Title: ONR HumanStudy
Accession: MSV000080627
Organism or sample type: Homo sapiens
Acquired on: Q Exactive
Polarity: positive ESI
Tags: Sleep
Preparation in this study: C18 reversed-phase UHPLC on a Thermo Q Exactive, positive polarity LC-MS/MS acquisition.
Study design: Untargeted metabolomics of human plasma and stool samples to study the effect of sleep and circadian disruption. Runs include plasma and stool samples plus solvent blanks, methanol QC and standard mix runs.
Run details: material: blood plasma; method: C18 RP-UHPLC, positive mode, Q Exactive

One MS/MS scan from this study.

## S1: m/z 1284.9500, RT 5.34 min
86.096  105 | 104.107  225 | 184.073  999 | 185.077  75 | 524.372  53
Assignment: Small ions: 104.107 C5H14NO+, 86.096 C5H12N+.
